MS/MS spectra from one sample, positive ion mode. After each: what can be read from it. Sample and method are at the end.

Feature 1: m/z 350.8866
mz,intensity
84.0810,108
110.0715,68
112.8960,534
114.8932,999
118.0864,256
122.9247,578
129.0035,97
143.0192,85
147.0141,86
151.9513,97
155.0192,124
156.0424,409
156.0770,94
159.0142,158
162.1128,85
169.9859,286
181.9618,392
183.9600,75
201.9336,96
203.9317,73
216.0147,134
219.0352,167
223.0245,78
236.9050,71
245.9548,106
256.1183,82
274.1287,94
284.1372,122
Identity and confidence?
By mass alone: 118.0864 C5H12NO2+, 110.0715 C5H8N3+, 84.0810 C5H10N+. It comes off at 0.2 min.

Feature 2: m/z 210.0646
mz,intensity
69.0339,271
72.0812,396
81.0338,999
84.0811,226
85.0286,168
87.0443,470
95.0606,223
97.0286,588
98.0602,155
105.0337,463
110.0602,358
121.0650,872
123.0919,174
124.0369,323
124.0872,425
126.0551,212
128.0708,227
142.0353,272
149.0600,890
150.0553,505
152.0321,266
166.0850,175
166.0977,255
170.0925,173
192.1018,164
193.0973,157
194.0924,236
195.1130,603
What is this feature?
By mass alone: 128.0708 C6H10NO2+, 98.0602 C5H8NO+, 95.0606 C5H7N2+, 87.0443 C4H7O2+, 85.0286 C4H5O2+, 81.0338 C5H5O+, 72.0812 C4H10N+, 69.0339 C4H5O+. It comes off at 0.2 min.

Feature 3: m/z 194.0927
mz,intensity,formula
58.0657,71,C3H8N+
89.0600,63,
121.0648,22,
126.0222,48,
131.9511,27,
135.0442,300,C8H7O2+ (loss of CH5N3)
136.0759,21,
137.0600,23,
149.0712,999,C8H9N2O+ (loss of CH3NO)
150.0744,78,
153.0548,43,
165.0648,41,
168.1020,96,
176.0349,22,
176.0708,34,
178.0863,27,
181.0594,46,
194.0927,446,C9H12N3O2+ precursor
What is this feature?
Best ion formula, uncertain: C9H12N3O2+. It comes off at 0.5 min.

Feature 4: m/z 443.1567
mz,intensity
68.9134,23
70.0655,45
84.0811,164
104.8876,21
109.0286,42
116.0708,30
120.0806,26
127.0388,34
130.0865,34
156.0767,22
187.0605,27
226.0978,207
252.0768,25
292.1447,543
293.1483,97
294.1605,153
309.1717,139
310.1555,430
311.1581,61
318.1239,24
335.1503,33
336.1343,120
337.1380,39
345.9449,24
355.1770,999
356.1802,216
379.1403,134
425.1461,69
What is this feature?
Losses from the precursor: CH2O2 + H2O to 379.1403. Candidate ion formulas, none certain: C21H23N4O7+ 0.77. Top candidate: [M+H]+ of C21H22N4O7. Under C21H23N4O7+: main product ions: 425.1461 C21H21N4O6+, 379.1403 C20H19N4O4+, 355.1770 C19H23N4O3+, 336.1343 C19H18N3O3+, 310.1555 C18H20N3O2+, 309.1717 C18H21N4O+, 294.1605 C18H20N3O+, 292.1447 C18H18N3O+, 226.0978 C13H12N3O+, 109.0286 C6H5O2+, 84.0811 C5H10N+, 70.0655 C4H8N+. It comes off at 0.5 min.

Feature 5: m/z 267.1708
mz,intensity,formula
62.9822,82,
70.0655,31,
72.0812,761,C4H10N+
83.0493,28,
84.0811,26,
87.0442,74,C4H7O2+
89.1076,48,C4H13N2+
104.0344,69,C3H6NO3+
105.0337,199,C7H5O+
107.0493,39,
123.0442,555,C7H7O2+
137.0599,598,C8H9O2+
137.8167,27,
138.0632,51,
147.0444,35,
163.0758,139,C10H11O2+
165.0547,272,C9H9O3+
179.0704,245,C10H11O3+ (loss of C4H12N2)
206.1180,134,C12H16NO2+ (loss of C2H7NO)
207.9985,152,
223.1446,50,C12H19N2O2+ (loss of C2H4O)
250.0735,37,
250.1080,42,
250.1442,999,C14H20NO3+ (loss of NH3)
251.1475,195,
267.1705,685,C14H23N2O3+ precursor
Annotation?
[M+H]+ of C14H22N2O3; a weak lead is COc1cc(CCC(=O)NCCCCN)ccc1O or something close to it. Likely class: Phenols. It comes off at 0.6 min.
Structure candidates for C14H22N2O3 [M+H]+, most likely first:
- COc1cc(CCC(=O)NCCCCN)ccc1O: 41%
- N-(5-aminopentyl)-3-(3,4-dihydroxyphenyl)propanamide, NCCCCCNC(=O)CCc1ccc(O)c(O)c1: 7%
- COc1ccc(CCC(=O)NCCCCN)cc1O (in silico): 3%
- none of these: 49%

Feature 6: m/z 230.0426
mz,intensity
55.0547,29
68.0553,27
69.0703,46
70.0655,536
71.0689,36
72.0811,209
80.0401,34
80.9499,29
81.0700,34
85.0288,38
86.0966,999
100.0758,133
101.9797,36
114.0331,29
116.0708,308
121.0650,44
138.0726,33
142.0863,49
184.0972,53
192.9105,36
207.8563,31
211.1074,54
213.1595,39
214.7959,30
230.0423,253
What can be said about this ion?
Best ion formula, uncertain: C10H9NNaO4+. Another ion of the same compound would help confirm this. Much of the strong signal is not assigned to this ion. It comes off at 0.7 min.

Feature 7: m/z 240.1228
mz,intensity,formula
55.0547,87,C4H7+
59.0497,366,C3H7O+
60.0813,140,C3H10N+
84.9599,78,
85.1212,61,
89.0600,112,C4H9O2+
95.0494,91,C6H7O+
99.0021,56,
101.0599,550,C5H9O2+
105.0336,999,C7H5O+
106.0368,99,
109.0648,84,C7H9O+
125.8819,67,
126.0221,61,
137.0598,106,C8H9O2+
149.0600,467,C9H9O2+ (loss of C3H9NO2)
150.0552,87,C8H8NO2+ (loss of C4H10O2)
150.0634,125,
152.0709,426,C8H10NO2+ (loss of C4H8O2)
163.0756,668,C10H11O2+ (loss of C2H7NO2)
164.0785,65,
181.0495,210,C9H9O4+ (loss of C3H9N)
194.0298,70,
194.0818,133,C10H12NO3+ (loss of C2H6O)
216.9503,72,
222.1126,77,C12H16NO3+ (loss of H2O)
234.9613,73,
240.1232,341,C12H18NO4+ precursor
Identity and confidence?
Best ion formula, uncertain: C12H18NO4+. Another ion of the same compound would help confirm this. It comes off at 0.7 min.

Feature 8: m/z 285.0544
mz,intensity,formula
144.0811,40,C10H10N+
146.0603,239,C9H8NO+
147.0636,21,
159.0921,32,
188.0708,999,C11H10NO2+ (loss of H3NO3S)
189.0742,116,
203.0816,24,
205.0975,187,C11H13N2O2+ (loss of SO3)
206.1010,22,
Best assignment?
Likely 3-(1H-indol-3-yl)-2-(sulfoamino)propanoic acid, O=C(O)C(Cc1c[nH]c2ccccc12)NS(=O)(=O)O (C11H12N2O5S, [M+H]+). It comes off at 0.8 min.
Structure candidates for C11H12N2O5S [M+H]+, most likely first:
- 3-(1H-indol-3-yl)-2-(sulfoamino)propanoic acid, O=C(O)C(Cc1c[nH]c2ccccc12)NS(=O)(=O)O: 71%
- none of these: 29%

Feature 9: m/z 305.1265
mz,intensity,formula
69.0703,71,C5H9+
70.0656,101,C4H8N+
84.0810,133,C5H10N+
86.0968,348,C5H12N+
90.9767,357,
98.0604,105,C5H8NO+
100.0758,850,C5H10NO+
111.1171,148,C8H15+
116.0708,70,C5H10NO2+
127.0506,70,C5H7N2O2+
132.1021,310,C6H14NO2+
145.0612,71,C5H9N2O3+
145.0975,68,C6H13N2O2+
146.0815,550,C6H12NO3+
164.0711,126,C9H10NO2+
173.0560,94,
179.0704,69,C10H11O3+
179.8112,70,
202.0304,69,
215.1387,73,C10H19N2O3+ (loss of C4H3K)
217.1339,244,C13H17N2O+ (loss of CH5KO2)
218.1374,84,
223.9718,72,
245.1288,999,
246.1324,254,
259.1658,239,
262.0402,71,
305.1267,208,C14H22KN2O3+ precursor
Which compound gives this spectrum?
Ion formula C14H22KN2O3+; adduct and structure open. Likely class: Phenols. Another ion of the same compound would help confirm this. It comes off at 0.9 min.

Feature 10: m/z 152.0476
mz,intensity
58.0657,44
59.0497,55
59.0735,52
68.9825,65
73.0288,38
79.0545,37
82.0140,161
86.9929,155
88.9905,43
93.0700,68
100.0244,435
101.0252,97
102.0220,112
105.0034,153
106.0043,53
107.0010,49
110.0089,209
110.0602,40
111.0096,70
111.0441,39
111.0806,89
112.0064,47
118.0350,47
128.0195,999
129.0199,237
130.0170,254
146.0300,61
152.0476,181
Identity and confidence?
By mass alone: 59.0497 C3H7O+. It comes off at 1.8 min.

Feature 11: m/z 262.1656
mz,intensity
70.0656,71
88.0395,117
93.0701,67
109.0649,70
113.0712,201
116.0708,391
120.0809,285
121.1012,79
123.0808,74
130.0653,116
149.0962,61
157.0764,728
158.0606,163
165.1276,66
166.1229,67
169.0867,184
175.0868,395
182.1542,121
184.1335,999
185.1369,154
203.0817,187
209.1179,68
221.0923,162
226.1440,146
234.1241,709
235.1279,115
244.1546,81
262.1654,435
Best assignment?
Likely formula C12H23NO5 ([M+H]+, ion C12H24NO5+). It comes off at 2.1 min.

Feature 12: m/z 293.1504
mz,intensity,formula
55.0548,67,C4H7+
70.0655,254,C4H8N+
71.0496,66,C4H7O+
72.0812,194,C4H10N+
81.0702,127,C6H9+
84.0810,85,C5H10N+
85.0651,96,C5H9O+
86.0967,77,C5H12N+
90.9768,133,
95.0857,86,C7H11+
98.0602,210,C5H8NO+
101.0602,61,C5H9O2+
105.0700,67,C8H9+
115.0868,590,C5H11N2O+
119.0857,107,C9H11+
120.0809,132,C8H10N+
121.0650,68,C8H9O+
137.0600,999,C8H9O2+
138.0632,99,
161.1327,96,C12H17+
163.0393,116,C9H7O3+
175.0390,77,C10H7O3+
175.0865,61,C10H11N2O+
175.1480,63,C13H19+
207.0654,174,C11H11O4+ (loss of C4H10N2)
221.1540,70,C14H21O2+ (loss of CN2O2)
239.1645,154,
293.1498,178,C15H21N2O4+ precursor
What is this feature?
Likely formula C15H20N2O4 ([M+H]+, ion C15H21N2O4+). A better scan would help confirm this. It comes off at 2.1 min.

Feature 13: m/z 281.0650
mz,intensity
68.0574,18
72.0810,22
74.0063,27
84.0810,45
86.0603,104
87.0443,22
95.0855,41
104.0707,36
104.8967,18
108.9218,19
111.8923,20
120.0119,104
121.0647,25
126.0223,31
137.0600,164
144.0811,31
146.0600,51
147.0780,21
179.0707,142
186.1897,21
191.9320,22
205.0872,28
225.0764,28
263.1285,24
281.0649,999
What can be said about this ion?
Ion formula C12H10N4NaO3+; adduct and structure open. Another ion of the same compound would help confirm this. It comes off at 2.2 min.

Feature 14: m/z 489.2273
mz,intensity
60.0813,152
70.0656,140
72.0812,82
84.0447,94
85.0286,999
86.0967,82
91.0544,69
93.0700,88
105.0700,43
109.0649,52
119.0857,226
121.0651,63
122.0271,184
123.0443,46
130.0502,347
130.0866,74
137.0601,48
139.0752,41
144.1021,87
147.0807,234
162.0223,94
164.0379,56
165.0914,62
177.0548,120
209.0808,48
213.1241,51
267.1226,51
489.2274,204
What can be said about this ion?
By mass alone: 165.0914 C10H13O2+, 144.1021 C7H14NO2+, 130.0866 C6H12NO2+, 130.0502 C5H8NO3+, 121.0651 C8H9O+, 119.0857 C9H11+, 109.0649 C7H9O+, 93.0700 C7H9+, 91.0544 C7H7+, 86.0967 C5H12N+, 85.0286 C4H5O2+, 84.0447 C4H6NO+, 72.0812 C4H10N+, 70.0656 C4H8N+, 60.0813 C3H10N+. Often a marker: 85.0286 (the acylcarnitine marker); isomers are possible. Candidate ion formulas, none certain: C22H37N2O8S+ 0.26. It comes off at 2.2 min.

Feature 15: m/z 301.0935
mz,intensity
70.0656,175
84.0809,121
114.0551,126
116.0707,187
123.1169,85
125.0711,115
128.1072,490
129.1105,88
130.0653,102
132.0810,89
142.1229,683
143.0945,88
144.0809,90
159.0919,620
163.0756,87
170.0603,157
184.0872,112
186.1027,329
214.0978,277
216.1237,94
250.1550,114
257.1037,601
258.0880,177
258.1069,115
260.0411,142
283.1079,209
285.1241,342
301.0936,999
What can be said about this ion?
Best ion formula, uncertain: C14H13N4O4+. This spectrum alone may not be enough to confirm it. It comes off at 2.3 min.

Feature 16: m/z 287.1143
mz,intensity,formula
90.9767,11,
91.0542,6,
95.0856,7,
123.0807,6,
142.0865,23,
172.0871,56,C10H10N3+
173.0906,9,
173.1075,59,C11H13N2+
174.1032,8,
174.1108,11,
189.1026,11,C11H13N2O+ (loss of C3H2N2O2)
190.0977,6,
198.1029,21,C12H12N3+ (loss of C2H3NO3)
200.0818,16,C11H10N3O+ (loss of C3H5NO2)
216.0771,33,C11H10N3O2+ (loss of C3H5NO)
216.1132,17,C12H14N3O+ (loss of C2HNO2)
217.0807,6,
241.1337,9,
243.0880,228,C12H11N4O2+ (loss of C2H4O)
244.0725,6,
244.0927,25,
244.1083,81,C13H14N3O2+ (loss of HNCO)
245.1118,12,
257.1035,8,
269.1043,24,C14H13N4O2+ (loss of H2O)
269.1745,7,
270.0872,8,
287.1143,999,C14H15N4O3+ precursor
Identity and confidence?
Likely 10-(2-hydroxyethyl)-7,8-dimethylbenzo[g]pteridine-2,4-dione, Cc1cc2nc3c(=O)[nH]c(=O)nc-3n(CCO)c2cc1C (C14H14N4O3, [M+H]+). Likely class: Pteridines and derivatives. It comes off at 2.5 min.
Structure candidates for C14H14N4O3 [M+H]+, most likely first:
- 10-(2-hydroxyethyl)-7,8-dimethylbenzo[g]pteridine-2,4-dione, Cc1cc2nc3c(=O)[nH]c(=O)nc-3n(CCO)c2cc1C: 72%
- none of these: 28%

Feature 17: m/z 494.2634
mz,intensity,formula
61.9470,53,
67.0546,58,C5H7+
70.0655,182,C4H8N+
72.0811,212,C4H10N+
81.0702,76,C6H9+
84.0810,160,C5H10N+
85.0286,87,C4H5O2+
86.0966,210,C5H12N+
98.0965,82,C6H12N+
100.0760,105,C5H10NO+
102.0057,49,C3HN3Na+
112.1123,205,C7H14N+
116.0708,131,C5H10NO2+
122.0270,88,
126.8649,52,
129.1387,73,C7H17N2+
130.0501,73,C5H8NO3+
147.0444,71,C9H7O2+
155.1178,100,C8H15N2O+
187.1444,66,C9H19N2O2+
191.0706,72,C11H11O3+
221.1292,86,C12H17N2O2+
266.1154,57,C15H17NNaO2+
269.1400,63,C15H20NNaO2+•
478.3958,63,
494.2636,999,C26H37N3NaO5+ precursor
Which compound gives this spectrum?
Likely formula C26H37N3O5 ([M+Na]+, ion C26H37N3NaO5+). Likely class: Phenols. Another ion of the same compound would help confirm this. It comes off at 2.5 min.

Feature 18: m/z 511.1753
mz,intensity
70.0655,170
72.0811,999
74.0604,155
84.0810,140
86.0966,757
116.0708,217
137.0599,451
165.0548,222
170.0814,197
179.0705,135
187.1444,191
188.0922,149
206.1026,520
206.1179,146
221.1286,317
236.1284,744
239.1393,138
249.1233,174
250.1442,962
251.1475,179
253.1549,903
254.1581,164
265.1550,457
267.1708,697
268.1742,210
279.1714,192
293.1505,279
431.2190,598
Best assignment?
Losses from the precursor: SO3 to 431.2190. Candidate ion formulas, none certain: C23H31N2O9S+ 0.55. Under C23H31N2O9S+: peaks explained: 431.2190 C23H31N2O6+, 293.1505 C15H21N2O4+, 279.1714 C15H23N2O3+, 267.1708 C14H23N2O3+, 265.1550 C14H21N2O3+, 253.1549 C13H21N2O3+, 250.1442 C14H20NO3+, 249.1233 C13H17N2O3+, 239.1393 C12H19N2O3+, 236.1284 C13H18NO3+, 221.1286 C12H17N2O2+, 206.1179 C12H16NO2+, 206.1026 C8H16NO5+, 188.0922 C8H14NO4+, 187.1444 C9H19N2O2+, 179.0705 C10H11O3+, 170.0814 C8H12NO3+, 165.0548 C9H9O3+, 137.0599 C8H9O2+, 116.0708 C5H10NO2+, 86.0966 C5H12N+, 84.0810 C5H10N+, 74.0604 C3H8NO+, 72.0811 C4H10N+, 70.0655 C4H8N+. It comes off at 2.5 min.

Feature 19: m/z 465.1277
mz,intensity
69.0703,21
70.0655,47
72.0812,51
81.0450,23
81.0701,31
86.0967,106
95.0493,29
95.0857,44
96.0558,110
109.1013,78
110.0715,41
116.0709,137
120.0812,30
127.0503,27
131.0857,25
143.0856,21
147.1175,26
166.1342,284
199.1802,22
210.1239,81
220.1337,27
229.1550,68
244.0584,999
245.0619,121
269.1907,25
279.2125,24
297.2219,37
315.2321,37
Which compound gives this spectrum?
By mass alone: 166.1342 C9H16N3+, 116.0709 C5H10NO2+, 109.1013 C8H13+, 96.0558 C4H6N3+, 86.0967 C5H12N+, 72.0812 C4H10N+. It comes off at 2.6 min.

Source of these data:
Sample origin: Mus musculus
Acquired on: Q Exactive
Preparation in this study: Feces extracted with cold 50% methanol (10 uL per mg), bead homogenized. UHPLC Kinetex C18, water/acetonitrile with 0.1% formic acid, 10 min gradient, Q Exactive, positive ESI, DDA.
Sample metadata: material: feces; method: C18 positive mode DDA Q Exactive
Data set: Maternal Infant Mouse Antibiotics
Keywords: antibiotics, milk
